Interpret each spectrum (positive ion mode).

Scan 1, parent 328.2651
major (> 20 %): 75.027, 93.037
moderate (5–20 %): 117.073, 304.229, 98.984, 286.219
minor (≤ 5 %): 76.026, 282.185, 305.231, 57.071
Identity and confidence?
Mass differences fit C3H6 to 286.219. Candidate ion formulas, none certain: C19H38NOS+ 0.43. It comes off at 562 s.

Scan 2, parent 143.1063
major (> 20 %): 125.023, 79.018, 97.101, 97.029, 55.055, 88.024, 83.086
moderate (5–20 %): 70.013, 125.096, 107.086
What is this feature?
C8H15O2+; most likely C8H14O2 as [M+H]+. No structure assigned. Much of the strong signal is not assigned to this ion. It comes off at 564 s.

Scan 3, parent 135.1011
major (> 20 %): 73.065 [C4H9O+ (loss of C2H6O2)]
moderate (5–20 %): 89.060 [C4H9O2+ (loss of C2H6O)], 69.034 [C4H5O+ (loss of C2H10O2)], 57.034 [C3H5O+ (loss of C3H10O2)], 59.050 [C3H7O+ (loss of C3H8O2)]
minor (≤ 5 %): 99.044, 107.049, 73.029, 117.091, 74.068
Best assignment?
[M+H]+ of C6H14O3, probably 2-(2-Ethoxyethoxy)ethanol, CCOCCOCCO. Likely class: Organooxygen compounds. It comes off at 564 s.
Chance of each structure for C6H14O3 [M+H]+: 2-(2-Ethoxyethoxy)ethanol, CCOCCOCCO: 0.77 | something else: 0.23

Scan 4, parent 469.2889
major (> 20 %): 338.231, 114.055 [C5H8NO2+], 156.065 [C7H10NO3+], 72.045 [C3H6NO+]
moderate (5–20 %): 127.075 [C7H11O2+], 111.081 [C7H11O+], 140.034 [C6H6NO3+], 339.235, 267.195 [C16H27O3+], 109.101 [C8H13+]
Which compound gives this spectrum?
Ion formula probably C24H41N2O7+. It comes off at 566 s.

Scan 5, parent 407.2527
major (> 20 %): 231.137 [C15H19O2+], 131.085 [C10H11+], 133.028 [C8H5O2+], 114.091 [C6H12NO+], 72.081 [C4H10N+], 95.086 [C7H11+], 161.059 [C10H9O2+], 145.101 [C11H13+], 81.070 [C6H9+], 213.127 [C15H17O+]
What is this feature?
[M+NH4]+ of C22H31NO5; best candidate, uncertain: Purpuride D, CC(=O)NC(C(=O)OC1CCC(C)(C)C2C=CC3=C(COC3=O)C12C)C(C)C. It comes off at 569 s.
Chance of each structure for C22H31NO5 [M+NH4]+: Purpuride D, CC(=O)NC(C(=O)OC1CCC(C)(C)C2C=CC3=C(COC3=O)C12C)C(C)C: 0.66 | something else: 0.34

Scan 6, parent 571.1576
major (> 20 %): 571.158 [precursor], 556.135 [C31H24O10+•], 498.094 [C28H18O9+•], 472.115 [C27H20O8+•], 514.125 [C29H22O9+•]
moderate (5–20 %): 499.100 [C28H19O9+ (loss of C4H8O)], 471.106 [C27H19O8+], 516.101, 470.098 [C27H18O8+•], 557.133
What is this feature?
Ion formula probably C32H27O10+. This ion alone may not settle the call. It comes off at 569 s.

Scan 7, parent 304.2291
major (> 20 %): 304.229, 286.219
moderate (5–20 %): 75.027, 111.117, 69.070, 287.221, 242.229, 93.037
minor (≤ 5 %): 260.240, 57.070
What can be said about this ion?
Mass differences fit H2O to 286.219. Candidate ion formulas, none certain: C16H34NO2S+ 0.59. The first would be C16H33NO2S as [M+H]+. If C16H34NO2S+: main product ions: 286.219 C16H32NOS+, 260.240 C15H34NS+, 111.117 C8H15+, 93.037 C3H9OS+, 75.027 C3H7S+, 69.070 C5H9+. It comes off at 569 s.

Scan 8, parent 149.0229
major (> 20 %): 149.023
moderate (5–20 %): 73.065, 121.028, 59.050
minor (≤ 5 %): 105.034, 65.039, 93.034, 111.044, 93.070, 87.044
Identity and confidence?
The ion is C8H5O3+. It comes off at 570 s.

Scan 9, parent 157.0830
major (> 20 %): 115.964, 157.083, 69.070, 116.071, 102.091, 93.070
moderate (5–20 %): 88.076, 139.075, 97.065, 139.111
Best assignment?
Ion formula probably C6H14NaO3+. This ion alone may not settle the call. Much of the strong signal is not assigned to this ion. It comes off at 570 s.

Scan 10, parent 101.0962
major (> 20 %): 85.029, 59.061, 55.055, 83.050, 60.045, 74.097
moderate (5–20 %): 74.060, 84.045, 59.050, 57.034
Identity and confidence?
Ion formula probably C6H13O+. Much of the strong signal is not assigned to this ion. It comes off at 570 s.

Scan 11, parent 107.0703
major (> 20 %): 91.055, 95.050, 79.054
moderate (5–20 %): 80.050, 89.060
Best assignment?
The ion is C4H11O3+. A better scan would help confirm this. It comes off at 570 s.

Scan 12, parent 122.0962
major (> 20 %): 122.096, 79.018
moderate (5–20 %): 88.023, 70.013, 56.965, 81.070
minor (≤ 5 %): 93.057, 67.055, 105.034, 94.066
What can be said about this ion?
The ion is C8H12N+. A better scan would help confirm this. It comes off at 571 s.

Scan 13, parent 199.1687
major (> 20 %): 69.070 [C5H9+], 74.097, 111.117 [C8H15+ (loss of C4H8O2)], 96.961, 158.154
moderate (5–20 %): 135.945, 121.102 [C9H13+ (loss of C3H10O2)], 128.950, 100.076, 117.960
Which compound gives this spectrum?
C12H23O2+; most likely C12H22O2 as [M+H]+. No structure assigned. It comes off at 571 s.

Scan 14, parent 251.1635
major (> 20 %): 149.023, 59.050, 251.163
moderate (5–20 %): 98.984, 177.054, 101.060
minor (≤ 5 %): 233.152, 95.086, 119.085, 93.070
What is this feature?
C15H23O3+; most likely C15H22O3 as [M+H]+. No structure assigned. Much of the strong signal is not assigned to this ion. It comes off at 572 s.

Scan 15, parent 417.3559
major (> 20 %): 95.086 [C7H11+], 81.070 [C6H9+], 109.101 [C8H13+], 67.055 [C5H7+], 363.324, 123.116 [C9H15+], 83.086 [C6H11+]
moderate (5–20 %): 97.101 [C7H13+], 345.313 [C24H41O+ (loss of H8O4)], 121.101 [C9H13+]
What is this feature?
C24H49O5+; most likely C24H48O5 as [M+H]+. No structure assigned. It comes off at 573 s.

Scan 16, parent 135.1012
major (> 20 %): 73.065 [C4H9O+ (loss of C2H6O2)], 89.060 [C4H9O2+ (loss of C2H6O)]
moderate (5–20 %): 69.034 [C4H5O+ (loss of C2H10O2)]
minor (≤ 5 %): 57.034 [C3H5O+ (loss of C3H10O2)], 59.050, 72.920
Best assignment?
[M+H]+ of C6H14O3, probably 2-(2-Ethoxyethoxy)ethanol, CCOCCOCCO. Likely class: Organooxygen compounds. It comes off at 575 s.
Chance of each structure for C6H14O3 [M+H]+: 2-(2-Ethoxyethoxy)ethanol, CCOCCOCCO: 0.80 | something else: 0.20

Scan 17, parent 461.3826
major (> 20 %): 95.086 [C7H11+], 81.070 [C6H9+], 109.101 [C8H13+], 67.055 [C5H7+], 69.070 [C5H9+], 123.117 [C9H15+], 83.086 [C6H11+], 121.101 [C9H13+]
moderate (5–20 %): 135.116 [C10H15+], 149.132 [C11H17+]
What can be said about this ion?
Ion formula probably C26H53O6+. It comes off at 575 s.
Chance of each structure for C26H52O6 [M+H]+: [1,2,2,3,3-pentakis(hydroxymethyl)cycloicosyl]methanol, OCC1(CO)CCCCCCCCCCCCCCCCCC(CO)(CO)C1(CO)CO: 0.10 | something else: 0.90

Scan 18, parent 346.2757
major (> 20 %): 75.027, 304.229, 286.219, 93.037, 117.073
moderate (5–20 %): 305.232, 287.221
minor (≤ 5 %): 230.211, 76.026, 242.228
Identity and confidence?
Mass differences fit C3H6 to 304.229. Candidate ion formulas, none certain: C19H40NO2S+ 0.22. It comes off at 575 s.

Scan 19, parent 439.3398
major (> 20 %): 439.339 [precursor]
moderate (5–20 %): 397.128, 95.086 [C7H11+], 69.070 [C5H9+], 81.070 [C6H9+], 200.091
minor (≤ 5 %): 83.086 [C6H11+], 67.055 [C5H7+], 123.117 [C9H15+], 160.075
Identity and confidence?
Ion formula probably C24H48NaO5+. This ion alone may not settle the call. It comes off at 576 s.

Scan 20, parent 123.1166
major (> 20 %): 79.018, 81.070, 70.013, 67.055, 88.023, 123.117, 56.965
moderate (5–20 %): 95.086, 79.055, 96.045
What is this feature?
Ion formula probably C9H15+. It comes off at 576 s.

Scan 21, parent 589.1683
major (> 20 %): 286.082 [C16H14O5+•], 531.128 [C29H23O10+ (loss of C3H6O)]
moderate (5–20 %): 499.103 [C28H19O9+ (loss of C4H10O2)], 505.151, 257.081 [C15H13O4+], 571.159 [C32H27O10+ (loss of H2O)], 589.170 [precursor], 556.132, 532.130, 287.087
Best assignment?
Tentatively 2-hydroxydihydronigerone, COc1cc(OC)c2c(O)c3c(c(-c4c5cc(OC)cc(OC)c5c(O)c5c(=O)cc(C)oc45)c2c1)OC(C)(O)CC3=O or a related isomer (C32H28O11, [M+H]+). Likely class: Naphthopyrans. It comes off at 577 s.
Chance of each structure for C32H28O11 [M+H]+: Aurasperone E, COc1cc(OC)c2c(O)c3c(=O)cc(C)oc3c(-c3c(OC)cc4cc5c(c(O)c4c3OC)C(=O)CC(C)(O)O5)c2c1: 0.07 | Rubasperone F, COc1cc(OC)c2c(O)c3c(=O)cc(C)oc3c(-c3c(OC)cc(OC)c4c(O)c5c(cc34)OC(C)(O)CC5=O)c2c1: 0.04 | 2-hydroxydihydronigerone, COc1cc(OC)c2c(O)c3c(c(-c4c5cc(OC)cc(OC)c5c(O)c5c(=O)cc(C)oc45)c2c1)OC(C)(O)CC3=O: 0.03 | something else: 0.86

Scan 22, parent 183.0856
major (> 20 %): 69.034 [C4H5O+], 113.964, 98.984, 83.050 [C5H7O+]
moderate (5–20 %): 105.034, 85.029 [C4H5O2+ (loss of C2H10O4)], 99.044 [C5H7O2+ (loss of CH8O4)], 141.959, 147.065 [C6H11O4+ (loss of 2 H2O)], 129.055 [C6H9O3+ (loss of 3 H2O)]
Identity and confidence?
Tentatively Mannitol, OCC(O)C(O)C(O)C(O)CO or a related isomer (C6H14O6, [M+H]+). It comes off at 577 s.
Chance of each structure for C6H14O6 [M+H]+: Mannitol, OCC(O)C(O)C(O)C(O)CO: 0.66 | 3-(hydroxymethyl)pentane-1,2,3,4,5-pentol, OCC(O)C(O)(CO)C(O)CO: 0.03 | 3-[(1S)-1,2-dihydroxyethoxy]butane-1,2,4-triol, OCC(O)OC(CO)C(O)CO: 0.03 | something else: 0.28

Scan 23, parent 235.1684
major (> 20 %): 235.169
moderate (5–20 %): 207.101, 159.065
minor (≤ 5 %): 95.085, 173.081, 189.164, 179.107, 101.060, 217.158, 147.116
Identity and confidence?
The ion is C15H23O2+. It comes off at 577 s.

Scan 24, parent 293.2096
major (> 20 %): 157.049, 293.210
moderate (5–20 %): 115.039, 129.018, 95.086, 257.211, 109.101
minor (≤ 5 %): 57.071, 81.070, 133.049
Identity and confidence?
The ion is C18H29O3+. A better scan would help confirm this. Much of the strong signal is not assigned to this ion. It comes off at 580 s.

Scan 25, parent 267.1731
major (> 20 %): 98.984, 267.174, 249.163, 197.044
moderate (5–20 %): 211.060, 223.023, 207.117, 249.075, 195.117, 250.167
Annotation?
The ion is C19H23O+. A better scan would help confirm this. Much of the strong signal is not assigned to this ion. It comes off at 581 s.

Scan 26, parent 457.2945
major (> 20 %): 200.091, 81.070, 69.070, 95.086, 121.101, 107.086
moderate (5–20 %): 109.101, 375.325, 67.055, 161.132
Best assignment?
Small ions: 161.132 C12H17+, 121.101 C9H13+, 109.101 C8H13+, 107.086 C8H11+, 95.086 C7H11+, 81.070 C6H9+, 69.070 C5H9+, 67.055 C5H7+. It comes off at 581 s.

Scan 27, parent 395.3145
major (> 20 %): 69.070 [C5H9+], 342.057, 83.086 [C6H11+], 81.070 [C6H9+], 95.086 [C7H11+], 109.101 [C8H13+]
moderate (5–20 %): 67.055 [C5H7+], 57.071 [C4H9+], 107.086 [C8H11+], 121.101 [C9H13+]
Which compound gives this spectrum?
C24H43O4+; most likely C24H42O4 as [M+H]+. No structure assigned. It comes off at 582 s.

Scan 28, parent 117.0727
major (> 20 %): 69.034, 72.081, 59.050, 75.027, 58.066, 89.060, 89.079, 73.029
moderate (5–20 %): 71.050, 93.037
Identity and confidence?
Mass differences fit CO to 89.079, C3H6 to 75.027. It comes off at 583 s.

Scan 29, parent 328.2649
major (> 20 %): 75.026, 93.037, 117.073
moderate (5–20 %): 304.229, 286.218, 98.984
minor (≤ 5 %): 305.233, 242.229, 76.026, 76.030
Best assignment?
Mass differences fit C3H6 to 286.218. Candidate ion formulas, none certain: C19H38NOS+ 0.30. It comes off at 584 s.

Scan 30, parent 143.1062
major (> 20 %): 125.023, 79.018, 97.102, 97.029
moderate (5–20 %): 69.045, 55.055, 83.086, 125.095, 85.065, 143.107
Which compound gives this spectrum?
C8H15O2+; most likely C8H14O2 as [M+H]+. No structure assigned. It comes off at 585 s.

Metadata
Organisms in the study include: Bacteria, Fungi
Instrument: Q Exactive Plus
Preparation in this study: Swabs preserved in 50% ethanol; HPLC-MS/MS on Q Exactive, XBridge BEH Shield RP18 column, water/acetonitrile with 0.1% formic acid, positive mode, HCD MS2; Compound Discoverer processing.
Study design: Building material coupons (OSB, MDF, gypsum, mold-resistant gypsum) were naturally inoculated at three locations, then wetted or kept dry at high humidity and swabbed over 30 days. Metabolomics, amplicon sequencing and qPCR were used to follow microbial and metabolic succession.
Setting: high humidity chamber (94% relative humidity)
Material: building material coupon swab
Study: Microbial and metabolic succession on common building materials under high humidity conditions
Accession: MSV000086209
